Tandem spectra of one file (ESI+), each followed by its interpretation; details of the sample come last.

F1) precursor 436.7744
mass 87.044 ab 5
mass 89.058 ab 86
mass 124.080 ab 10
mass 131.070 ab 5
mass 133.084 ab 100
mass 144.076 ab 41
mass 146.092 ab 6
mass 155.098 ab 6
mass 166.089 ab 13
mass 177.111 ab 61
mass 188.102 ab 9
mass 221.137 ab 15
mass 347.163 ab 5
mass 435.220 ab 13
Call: By mass alone: 89.058 C4H9O2+. Possible markers: 89.058 (polyethylene glycol unit). No confident formula. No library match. Elutes at 227 s.

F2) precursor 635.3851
mass 87.042 ab 8 id C4H7O2+
mass 89.058 ab 77 id C4H9O2+ (piece *CCOCCO)
mass 117.087 ab 4
mass 131.069 ab 11 id C6H11O3+
mass 133.084 ab 100
mass 134.089 ab 7
mass 175.096 ab 7
mass 177.111 ab 43
mass 178.117 ab 5
mass 221.137 ab 9 id C10H21O5+ (piece *CCOCCOCCOCCOCCO)
mass 265.166 ab 4
mass 309.196 ab 4
mass 452.216 ab 9
mass 619.267 ab 4
Call: Likely HO-PEG14-OH, OCCOCCOCCOCCOCCOCCOCCOCCOCCOCCOCCOCCOCCOCCO (C28H58O15, [M+H]+). Class: Organooxygen compounds. Elutes at 210 s.
Candidates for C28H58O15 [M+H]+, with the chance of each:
- HO-PEG14-OH, OCCOCCOCCOCCOCCOCCOCCOCCOCCOCCOCCOCCOCCOCCO 0.80
- other 0.20

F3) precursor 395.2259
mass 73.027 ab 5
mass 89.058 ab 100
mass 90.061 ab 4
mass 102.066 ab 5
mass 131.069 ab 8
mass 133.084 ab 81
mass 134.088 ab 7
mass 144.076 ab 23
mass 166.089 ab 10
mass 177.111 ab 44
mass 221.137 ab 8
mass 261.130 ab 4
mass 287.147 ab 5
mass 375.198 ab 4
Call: Probably not a sample metabolite as such: magnesium adduct ion, MgC18H33N3O5+. Elutes at 221 s.

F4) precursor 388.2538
mass 89.058 ab 100 id C4H9O2+
mass 106.065 ab 21
mass 133.082 ab 27
mass 177.110 ab 62
mass 204.059 ab 15
mass 318.994 ab 17
Call: Composition C16H38NO9+; not identified further. Class: Organooxygen compounds. A better scan would help confirm this. Elutes at 172 s.

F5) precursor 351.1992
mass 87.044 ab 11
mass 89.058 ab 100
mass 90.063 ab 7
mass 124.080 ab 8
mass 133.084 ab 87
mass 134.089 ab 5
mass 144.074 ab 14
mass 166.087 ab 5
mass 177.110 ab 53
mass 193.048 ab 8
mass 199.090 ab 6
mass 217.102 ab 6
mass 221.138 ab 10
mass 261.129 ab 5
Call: By mass alone: 89.058 C4H9O2+, 87.044 C4H7O2+. Possible markers: 89.058 (polyethylene glycol unit). Candidate ion formulas, none certain: C16H31O8+ (48% of fragment height). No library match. Elutes at 213 s.

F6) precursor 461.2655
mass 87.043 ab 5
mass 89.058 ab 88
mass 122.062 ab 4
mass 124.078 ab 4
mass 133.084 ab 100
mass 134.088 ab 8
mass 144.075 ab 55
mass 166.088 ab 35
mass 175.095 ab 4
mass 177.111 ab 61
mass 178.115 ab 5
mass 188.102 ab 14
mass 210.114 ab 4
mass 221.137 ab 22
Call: By mass alone: 144.075 C5H10N3O2+, 89.058 C4H9O2+, 87.043 C4H7O2+. Possible markers: 89.058 (polyethylene glycol unit). No confident formula. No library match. Elutes at 231 s.

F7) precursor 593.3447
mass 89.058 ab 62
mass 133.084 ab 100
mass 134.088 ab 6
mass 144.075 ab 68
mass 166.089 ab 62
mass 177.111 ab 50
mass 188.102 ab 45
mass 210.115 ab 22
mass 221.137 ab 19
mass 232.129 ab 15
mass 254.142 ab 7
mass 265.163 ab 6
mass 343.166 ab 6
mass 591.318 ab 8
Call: By mass alone: 144.075 C5H10N3O2+, 89.058 C4H9O2+. Possible markers: 89.058 (polyethylene glycol unit). No confident formula. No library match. Elutes at 245 s.

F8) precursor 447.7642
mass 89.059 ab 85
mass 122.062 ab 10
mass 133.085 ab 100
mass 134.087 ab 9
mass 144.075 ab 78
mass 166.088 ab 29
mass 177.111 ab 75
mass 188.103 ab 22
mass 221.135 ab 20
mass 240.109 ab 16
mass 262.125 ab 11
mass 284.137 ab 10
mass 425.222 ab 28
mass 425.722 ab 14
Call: By mass alone: 144.075 C5H10N3O2+, 89.059 C4H9O2+. Possible markers: 89.059 (polyethylene glycol unit). No confident formula. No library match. Elutes at 227 s.

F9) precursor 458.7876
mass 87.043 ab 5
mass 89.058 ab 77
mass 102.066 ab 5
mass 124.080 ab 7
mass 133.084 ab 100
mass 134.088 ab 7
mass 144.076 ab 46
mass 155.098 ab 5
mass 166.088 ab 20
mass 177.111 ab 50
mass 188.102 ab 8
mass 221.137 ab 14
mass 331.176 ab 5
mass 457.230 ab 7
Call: By mass alone: 89.058 C4H9O2+, 87.043 C4H7O2+. Possible markers: 89.058 (polyethylene glycol unit). No confident formula. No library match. Elutes at 231 s.

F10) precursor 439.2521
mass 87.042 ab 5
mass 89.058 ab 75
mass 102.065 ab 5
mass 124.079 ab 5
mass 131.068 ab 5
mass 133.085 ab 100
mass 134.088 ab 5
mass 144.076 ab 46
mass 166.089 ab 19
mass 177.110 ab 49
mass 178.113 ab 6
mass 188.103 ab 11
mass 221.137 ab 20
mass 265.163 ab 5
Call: By mass alone: 102.065 C3H8N3O+, 89.058 C4H9O2+. Possible markers: 89.058 (polyethylene glycol unit). No confident formula. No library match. Elutes at 228 s.

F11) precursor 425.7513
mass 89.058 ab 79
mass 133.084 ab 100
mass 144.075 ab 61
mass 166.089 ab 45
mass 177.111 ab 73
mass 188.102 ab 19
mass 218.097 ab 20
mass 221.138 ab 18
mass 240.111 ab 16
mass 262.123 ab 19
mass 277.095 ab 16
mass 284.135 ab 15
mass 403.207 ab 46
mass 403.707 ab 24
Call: By mass alone: 144.075 C5H10N3O2+, 89.058 C4H9O2+. Possible markers: 89.058 (polyethylene glycol unit). No confident formula. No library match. Elutes at 224 s.

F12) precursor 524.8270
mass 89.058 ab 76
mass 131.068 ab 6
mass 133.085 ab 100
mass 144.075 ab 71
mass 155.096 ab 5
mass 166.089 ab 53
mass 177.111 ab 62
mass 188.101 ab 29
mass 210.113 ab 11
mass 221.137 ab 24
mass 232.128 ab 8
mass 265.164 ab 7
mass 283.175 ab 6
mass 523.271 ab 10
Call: By mass alone: 144.075 C5H10N3O2+, 89.058 C4H9O2+. Possible markers: 89.058 (polyethylene glycol unit). No confident formula. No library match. Elutes at 240 s.

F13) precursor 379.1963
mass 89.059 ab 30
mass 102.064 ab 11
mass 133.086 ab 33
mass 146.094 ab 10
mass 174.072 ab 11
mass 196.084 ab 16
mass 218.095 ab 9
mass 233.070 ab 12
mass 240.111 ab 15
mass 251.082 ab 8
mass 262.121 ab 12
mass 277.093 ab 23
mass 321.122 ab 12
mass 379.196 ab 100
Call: By mass alone: 146.094 C10H12N+, 89.059 C4H9O2+. Possible markers: 89.059 (polyethylene glycol unit). No confident formula. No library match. Elutes at 243 s.

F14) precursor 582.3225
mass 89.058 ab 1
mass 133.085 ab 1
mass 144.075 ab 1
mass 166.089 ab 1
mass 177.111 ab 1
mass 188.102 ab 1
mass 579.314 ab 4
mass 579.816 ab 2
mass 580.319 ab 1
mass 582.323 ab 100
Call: By mass alone: 144.075 C5H10N3O2+, 89.058 C4H9O2+. Possible markers: 89.058 (polyethylene glycol unit). No confident formula. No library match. Elutes at 244 s.

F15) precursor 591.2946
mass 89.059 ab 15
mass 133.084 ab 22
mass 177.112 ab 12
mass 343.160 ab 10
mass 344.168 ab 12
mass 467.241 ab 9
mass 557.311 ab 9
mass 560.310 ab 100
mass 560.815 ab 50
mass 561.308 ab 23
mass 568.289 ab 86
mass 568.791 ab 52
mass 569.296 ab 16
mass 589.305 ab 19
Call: By mass alone: 89.059 C4H9O2+. Possible markers: 89.059 (polyethylene glycol unit). No confident formula. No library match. Elutes at 243 s.

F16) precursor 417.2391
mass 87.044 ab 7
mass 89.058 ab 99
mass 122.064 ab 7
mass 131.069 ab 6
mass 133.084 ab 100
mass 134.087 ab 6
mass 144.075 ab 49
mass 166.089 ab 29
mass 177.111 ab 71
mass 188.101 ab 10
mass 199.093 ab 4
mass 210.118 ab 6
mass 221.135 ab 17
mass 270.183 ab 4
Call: Probably not a sample metabolite as such: magnesium adduct ion, MgC13H37N4O9+. Elutes at 225 s.

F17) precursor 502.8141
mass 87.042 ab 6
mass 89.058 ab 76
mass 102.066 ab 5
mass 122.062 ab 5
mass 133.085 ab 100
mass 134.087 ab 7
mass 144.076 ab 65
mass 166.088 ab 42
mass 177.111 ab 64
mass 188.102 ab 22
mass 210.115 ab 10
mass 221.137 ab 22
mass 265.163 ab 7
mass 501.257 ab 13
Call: By mass alone: 89.058 C4H9O2+. Possible markers: 89.058 (polyethylene glycol unit). No confident formula. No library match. Elutes at 236 s.

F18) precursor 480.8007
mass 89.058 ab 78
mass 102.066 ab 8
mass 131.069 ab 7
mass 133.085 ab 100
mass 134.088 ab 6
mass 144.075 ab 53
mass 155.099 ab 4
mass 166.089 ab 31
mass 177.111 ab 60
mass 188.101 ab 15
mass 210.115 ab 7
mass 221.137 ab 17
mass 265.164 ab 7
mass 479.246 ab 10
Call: By mass alone: 144.075 C5H10N3O2+, 89.058 C4H9O2+. Possible markers: 89.058 (polyethylene glycol unit). No confident formula. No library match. Elutes at 234 s.

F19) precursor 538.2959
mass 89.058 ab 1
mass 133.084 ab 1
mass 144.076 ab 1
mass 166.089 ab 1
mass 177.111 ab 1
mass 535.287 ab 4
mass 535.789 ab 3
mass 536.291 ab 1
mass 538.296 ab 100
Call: By mass alone: 89.058 C4H9O2+. Possible markers: 89.058 (polyethylene glycol unit). No confident formula. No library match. Elutes at 238 s.

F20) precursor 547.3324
mass 87.043 ab 16 id C4H7O2+
mass 89.058 ab 85 id C4H9O2+ (piece *CCOCCO)
mass 117.089 ab 4 id C6H13O2+
mass 131.070 ab 4
mass 133.085 ab 100
mass 134.086 ab 9
mass 175.098 ab 9
mass 177.112 ab 21
mass 215.139 ab 4
mass 327.104 ab 4
mass 341.171 ab 4
Call: Likely dodecaethylene glycol, OCCOCCOCCOCCOCCOCCOCCOCCOCCOCCOCCOCCO (C24H50O13, [M+H]+). Class: Organooxygen compounds. Elutes at 201 s.
Candidates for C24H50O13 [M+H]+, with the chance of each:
- dodecaethylene glycol, OCCOCCOCCOCCOCCOCCOCCOCCOCCOCCOCCOCCO 0.83
- other 0.17

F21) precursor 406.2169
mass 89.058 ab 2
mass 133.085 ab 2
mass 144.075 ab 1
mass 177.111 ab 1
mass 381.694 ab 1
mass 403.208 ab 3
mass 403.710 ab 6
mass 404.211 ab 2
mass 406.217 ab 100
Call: By mass alone: 144.075 C5H10N3O2+, 89.058 C4H9O2+. Possible markers: 89.058 (polyethylene glycol unit). No confident formula. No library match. Elutes at 221 s.

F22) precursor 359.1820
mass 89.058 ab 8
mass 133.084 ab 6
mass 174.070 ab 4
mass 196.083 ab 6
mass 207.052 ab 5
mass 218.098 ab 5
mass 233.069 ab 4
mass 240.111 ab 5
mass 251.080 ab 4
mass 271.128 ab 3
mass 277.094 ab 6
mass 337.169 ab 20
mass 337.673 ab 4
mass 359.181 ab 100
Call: By mass alone: 89.058 C4H9O2+. Possible markers: 89.058 (polyethylene glycol unit). No confident formula. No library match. Elutes at 213 s.

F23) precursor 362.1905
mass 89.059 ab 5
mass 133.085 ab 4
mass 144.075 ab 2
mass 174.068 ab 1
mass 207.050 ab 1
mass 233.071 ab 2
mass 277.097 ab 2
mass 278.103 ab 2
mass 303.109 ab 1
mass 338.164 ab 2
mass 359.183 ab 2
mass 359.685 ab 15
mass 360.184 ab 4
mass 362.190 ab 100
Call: By mass alone: 144.075 C5H10N3O2+, 89.059 C4H9O2+. Possible markers: 89.059 (polyethylene glycol unit). No confident formula. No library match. Elutes at 214 s.

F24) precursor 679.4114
mass 87.041 ab 11
mass 89.058 ab 76 id C4H9O2+
mass 131.068 ab 12 id C6H11O3+
mass 133.063 ab 5 id C9H9O+
mass 133.085 ab 100
mass 134.094 ab 4
mass 175.096 ab 12
mass 177.110 ab 43
mass 221.139 ab 14
mass 265.158 ab 8
mass 309.181 ab 4
mass 431.480 ab 5
mass 622.026 ab 4
mass 679.414 ab 10
Call: Ion formula probably C30H63O16+. Another ion of the same compound would help confirm this. Elutes at 215 s.

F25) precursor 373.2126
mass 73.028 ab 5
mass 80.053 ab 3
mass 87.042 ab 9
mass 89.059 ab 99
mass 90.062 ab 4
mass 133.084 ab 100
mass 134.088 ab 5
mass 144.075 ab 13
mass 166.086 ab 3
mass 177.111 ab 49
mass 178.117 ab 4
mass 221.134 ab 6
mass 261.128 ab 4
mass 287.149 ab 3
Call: Probably not a sample metabolite as such: magnesium adduct ion, MgC17H35NO4S+. Elutes at 217 s.

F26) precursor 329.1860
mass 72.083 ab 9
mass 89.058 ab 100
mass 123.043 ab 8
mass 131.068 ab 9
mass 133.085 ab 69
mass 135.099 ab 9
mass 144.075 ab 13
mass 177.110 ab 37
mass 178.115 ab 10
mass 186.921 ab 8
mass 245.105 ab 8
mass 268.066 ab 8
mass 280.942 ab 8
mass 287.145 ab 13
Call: By mass alone: 123.043 C7H7O2+, 89.058 C4H9O2+. Possible markers: 89.058 (polyethylene glycol unit). Candidate ion formulas, none certain: C17H30O4P+ (50% of fragment height). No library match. Elutes at 210 s.

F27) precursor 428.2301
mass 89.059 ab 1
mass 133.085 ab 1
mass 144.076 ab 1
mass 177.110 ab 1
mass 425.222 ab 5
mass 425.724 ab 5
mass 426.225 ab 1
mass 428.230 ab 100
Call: By mass alone: 89.059 C4H9O2+. Possible markers: 89.059 (polyethylene glycol unit). No confident formula. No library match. Elutes at 224 s.

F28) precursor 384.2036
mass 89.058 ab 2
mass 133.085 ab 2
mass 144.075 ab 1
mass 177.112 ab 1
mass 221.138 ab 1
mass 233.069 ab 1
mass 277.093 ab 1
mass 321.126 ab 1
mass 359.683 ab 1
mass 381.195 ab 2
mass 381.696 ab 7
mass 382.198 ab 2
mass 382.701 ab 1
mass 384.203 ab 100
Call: By mass alone: 144.075 C5H10N3O2+. No confident formula. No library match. Elutes at 217 s.

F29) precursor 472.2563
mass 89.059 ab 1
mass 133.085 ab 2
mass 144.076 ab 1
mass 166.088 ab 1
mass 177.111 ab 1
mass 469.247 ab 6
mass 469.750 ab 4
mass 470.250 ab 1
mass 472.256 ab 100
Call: By mass alone: 89.059 C4H9O2+. Possible markers: 89.059 (polyethylene glycol unit). No confident formula. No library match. Elutes at 231 s.

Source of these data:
Source: Homo sapiens
Instrument: maXis
Study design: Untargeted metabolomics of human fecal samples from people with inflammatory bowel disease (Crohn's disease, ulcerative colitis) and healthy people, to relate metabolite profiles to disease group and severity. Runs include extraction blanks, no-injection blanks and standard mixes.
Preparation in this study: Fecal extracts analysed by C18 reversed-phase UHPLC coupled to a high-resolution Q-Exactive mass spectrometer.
Material: feces
Clinical group: Crohn's disease
Title: IBD Severity Part 2 Human Samples
MassIVE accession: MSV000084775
